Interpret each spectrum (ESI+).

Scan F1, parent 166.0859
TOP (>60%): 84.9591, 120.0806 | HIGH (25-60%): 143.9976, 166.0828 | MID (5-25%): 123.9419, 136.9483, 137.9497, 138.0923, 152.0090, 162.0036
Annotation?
Likely Phenylalanine, NC(Cc1ccccc1)C(=O)O or a close isomer (C9H11NO2, [M+H]+). Some main peaks are unassigned, so the spectrum may be mixed. Eluted at 0.5 min.

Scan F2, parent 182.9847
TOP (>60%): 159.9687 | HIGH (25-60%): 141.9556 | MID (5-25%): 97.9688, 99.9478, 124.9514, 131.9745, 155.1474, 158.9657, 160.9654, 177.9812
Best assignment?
Likely inorganic or metal-containing ion. A better scan would help confirm this. (p = 0.78). Eluted at 0.8 min.

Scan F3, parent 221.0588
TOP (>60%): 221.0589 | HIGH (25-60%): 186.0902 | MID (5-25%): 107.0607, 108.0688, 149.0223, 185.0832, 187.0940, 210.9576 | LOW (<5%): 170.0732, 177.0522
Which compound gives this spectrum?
Ion formula probably C10H10ClN4+. Eluted at 0.8 min.

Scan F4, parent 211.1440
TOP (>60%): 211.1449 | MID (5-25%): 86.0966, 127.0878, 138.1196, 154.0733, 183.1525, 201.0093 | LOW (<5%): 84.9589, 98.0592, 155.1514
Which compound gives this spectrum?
Ion C11H19N2O2+, likely [M+H]+ of C11H18N2O2; structure open. Eluted at 0.9 min.

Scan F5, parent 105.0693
TOP (>60%): 105.0697 [C8H9+ (precursor)] | MID (5-25%): 79.0541 [C6H7+ (C2H2 lost)], 86.0552 | LOW (<5%): 103.0526
Which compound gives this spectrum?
Composition C8H9+; not identified further. A better scan would help confirm this. (p = 0.98). Eluted at 1.2 min.
Candidates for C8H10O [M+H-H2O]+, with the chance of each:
0.45 1-Phenylethanol, CC(O)c1ccccc1
0.03 1-ethenylcyclohexa-2,4-dien-1-ol, C=CC1(O)C=CC=CC1
0.52 none of these

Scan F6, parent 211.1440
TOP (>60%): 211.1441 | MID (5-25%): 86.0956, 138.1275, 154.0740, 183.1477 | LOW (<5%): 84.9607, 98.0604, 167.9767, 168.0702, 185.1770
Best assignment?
[M+H]+ of C11H18N2O2; a weak lead is Cyclo(proline-leucine), CC(C)CC1NC(=O)C2CCCN2C1=O or something close to it. Eluted at 1.3 min.

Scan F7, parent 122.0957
TOP (>60%): 105.0702 [C8H9+ (NH3 lost)] | MID (5-25%): 79.0506, 88.0238, 106.0738, 122.0994 | LOW (<5%): 95.0479, 97.0293, 97.9945, 103.0558, 118.0322
Annotation?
Composition C8H12N+; not identified further. Class: Benzene and substituted derivatives. A better scan would help confirm this. (p = 0.97). Eluted at 1.4 min.

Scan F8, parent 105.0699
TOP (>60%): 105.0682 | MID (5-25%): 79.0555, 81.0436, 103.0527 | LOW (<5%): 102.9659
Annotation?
Composition C8H9+; not identified further. A better scan would help confirm this. Eluted at 1.7 min.

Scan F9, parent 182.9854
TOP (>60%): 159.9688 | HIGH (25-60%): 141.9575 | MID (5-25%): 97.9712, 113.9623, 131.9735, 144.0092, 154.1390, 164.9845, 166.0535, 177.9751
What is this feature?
Likely inorganic or metal-containing ion. (p = 0.80). Eluted at 1.9 min.

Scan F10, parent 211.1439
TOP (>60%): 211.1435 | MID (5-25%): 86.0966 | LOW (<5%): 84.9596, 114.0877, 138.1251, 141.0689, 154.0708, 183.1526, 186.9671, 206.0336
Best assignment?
[M+H]+ of C11H18N2O2; a weak lead is Cyclo(proline-leucine), CC(C)CC1NC(=O)C2CCCN2C1=O or something close to it. Eluted at 2.0 min.

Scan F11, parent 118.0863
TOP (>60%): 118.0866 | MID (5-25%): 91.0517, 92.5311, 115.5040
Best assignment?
Ion formula probably C5H12NO2+. A better scan would help confirm this. Eluted at 2.1 min.

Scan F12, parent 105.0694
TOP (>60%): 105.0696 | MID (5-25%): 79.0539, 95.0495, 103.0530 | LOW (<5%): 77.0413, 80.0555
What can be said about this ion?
Composition C8H9+; not identified further. Eluted at 2.2 min.

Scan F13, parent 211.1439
TOP (>60%): 211.1434 [C11H19N2O2+ (precursor)] | MID (5-25%): 86.0973 [C5H12N+], 98.0598 [C5H8NO+] | LOW (<5%): 84.9580, 114.0887, 138.1261 [C9H16N+ (C2H3NO2 lost)], 154.0760, 155.0801 [C7H11N2O2+ (C4H8 lost)], 183.1484 [C10H19N2O+ (CO lost)], 188.0209
Best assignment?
[M+H]+ of C11H18N2O2; a weak lead is Cyclo(proline-leucine), CC(C)CC1NC(=O)C2CCCN2C1=O or something close to it. Class: Carboxylic acids and derivatives. (p = 0.56). Eluted at 2.4 min.
Candidates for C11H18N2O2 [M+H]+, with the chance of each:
0.56 Cyclo(proline-leucine), CC(C)CC1NC(=O)C2CCCN2C1=O
0.05 CCCCC1NC(=O)C2CCCN2C1=O
0.39 none of these

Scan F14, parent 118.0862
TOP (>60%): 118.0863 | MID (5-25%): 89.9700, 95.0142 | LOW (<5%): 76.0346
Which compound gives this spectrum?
Composition C5H12NO2+; not identified further. Eluted at 2.7 min.

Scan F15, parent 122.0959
TOP (>60%): 105.0693 [C8H9+ (NH3 lost)] | HIGH (25-60%): 122.0963 [C8H12N+ (precursor)] | MID (5-25%): 79.0521 | LOW (<5%): 79.0179, 99.9338, 99.9496, 104.0555, 106.0436, 106.0746, 106.8971
Identity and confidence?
Composition C8H12N+; not identified further. Class: Benzene and substituted derivatives. A better scan would help confirm this. (p = 0.92). Eluted at 2.8 min.

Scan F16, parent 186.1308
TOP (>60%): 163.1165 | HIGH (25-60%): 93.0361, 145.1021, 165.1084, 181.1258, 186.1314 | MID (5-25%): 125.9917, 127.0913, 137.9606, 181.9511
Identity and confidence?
Unassigned. Eluted at 2.9 min.

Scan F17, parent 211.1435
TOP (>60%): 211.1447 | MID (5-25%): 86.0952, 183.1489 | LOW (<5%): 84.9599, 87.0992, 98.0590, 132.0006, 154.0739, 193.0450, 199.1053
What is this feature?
Ion formula probably C11H19N2O2+. Eluted at 2.9 min.

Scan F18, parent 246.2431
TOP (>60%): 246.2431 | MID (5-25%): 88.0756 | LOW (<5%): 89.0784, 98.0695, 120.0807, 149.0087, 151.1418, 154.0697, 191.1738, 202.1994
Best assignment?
Ion formula probably C14H32NO2+. Eluted at 3.0 min.

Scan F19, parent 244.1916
TOP (>60%): 226.1788 [C13H24NO2+ (H2O lost)] | MID (5-25%): 180.1761, 181.1600, 181.1775, 198.1859 [C12H24NO+ (CH2O2 lost)], 208.1685 [C13H22NO+ (2 H2O lost)], 227.1837 | LOW (<5%): 95.0839, 107.0849, 154.0712
Identity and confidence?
Ion C13H26NO3+, likely [M+H]+ of C13H25NO3; structure open. A better scan would help confirm this. (p = 0.73). Eluted at 3.1 min.

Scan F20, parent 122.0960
TOP (>60%): 105.0698 [C8H9+ (NH3 lost)] | HIGH (25-60%): 122.0956 [C8H12N+ (precursor)] | MID (5-25%): 103.0543, 106.0721 | LOW (<5%): 77.0401, 79.0522, 83.9759, 98.0132, 99.9500, 105.1318
What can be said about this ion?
Composition C8H12N+; not identified further. A better scan would help confirm this. (p = 0.92). Eluted at 3.2 min.

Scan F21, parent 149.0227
TOP (>60%): 149.0224 [C8H5O3+ (precursor)] | MID (5-25%): 105.0686, 121.0271 [C7H5O2+ (CO lost)] | LOW (<5%): 107.0848, 109.0292, 132.0809, 147.0410
What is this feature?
Ion formula probably C8H5O3+. (p = 0.55). Eluted at 3.2 min.

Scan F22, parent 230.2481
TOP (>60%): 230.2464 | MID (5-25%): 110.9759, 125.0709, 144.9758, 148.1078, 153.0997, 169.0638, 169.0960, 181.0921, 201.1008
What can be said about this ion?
Ion formula probably C14H32NO+. Eluted at 3.4 min.

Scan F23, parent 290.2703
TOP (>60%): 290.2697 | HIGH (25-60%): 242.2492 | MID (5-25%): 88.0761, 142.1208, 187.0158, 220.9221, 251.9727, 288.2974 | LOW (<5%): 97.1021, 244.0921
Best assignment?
Ion formula probably C16H36NO3+. A better scan would help confirm this. Eluted at 3.4 min.

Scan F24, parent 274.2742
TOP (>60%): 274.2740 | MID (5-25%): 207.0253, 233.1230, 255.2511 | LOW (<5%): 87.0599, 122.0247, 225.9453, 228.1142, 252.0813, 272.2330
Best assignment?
Ion formula probably C16H36NO2+. Eluted at 3.5 min.

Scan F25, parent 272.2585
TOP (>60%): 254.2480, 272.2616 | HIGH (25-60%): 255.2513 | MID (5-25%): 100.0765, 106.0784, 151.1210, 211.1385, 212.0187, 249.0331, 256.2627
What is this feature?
Neutral losses: H2O to 254.2480. By mass alone: 100.0765 C5H10NO+. Eluted at 3.5 min.

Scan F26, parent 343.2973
TOP (>60%): 240.2329 [C15H30NO+] | HIGH (25-60%): 122.0952 [C8H12N+] | MID (5-25%): 105.0674, 204.0085, 230.9286, 245.0764, 279.0432, 285.9888, 304.1199, 321.0938
Identity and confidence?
Ion formula probably C19H39N2O3+. (p = 0.67). Eluted at 3.5 min.

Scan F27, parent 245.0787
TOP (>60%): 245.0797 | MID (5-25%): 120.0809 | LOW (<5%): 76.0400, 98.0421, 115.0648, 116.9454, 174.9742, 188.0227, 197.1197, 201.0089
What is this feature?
By mass alone: 76.0400 C2H6NO2+. Eluted at 3.5 min.

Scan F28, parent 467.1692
TOP (>60%): 245.0799 [C14H13O4+] | MID (5-25%): 150.9860 [C3H3O7+], 152.9780 [C4H2NaO5+], 202.1301, 207.0261 [C8H8NaO5+], 217.0902, 219.9806, 259.0382, 266.9215, 421.2178
Best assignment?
Ion formula probably C24H28NaO8+. A better scan would help confirm this. (p = 0.75). Eluted at 3.5 min.

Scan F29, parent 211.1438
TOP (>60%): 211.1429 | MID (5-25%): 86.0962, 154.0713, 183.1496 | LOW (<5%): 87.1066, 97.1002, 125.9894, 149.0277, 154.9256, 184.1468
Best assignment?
Composition C11H19N2O2+; not identified further. Eluted at 3.6 min.

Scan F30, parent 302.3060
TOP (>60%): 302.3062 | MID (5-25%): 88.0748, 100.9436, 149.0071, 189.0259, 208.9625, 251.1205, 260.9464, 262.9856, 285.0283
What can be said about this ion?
Ion formula probably C18H40NO2+. Eluted at 3.9 min.

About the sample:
Acquired on: maXis
Sample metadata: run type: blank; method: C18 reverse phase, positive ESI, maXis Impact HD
Project: HMP cultures full set
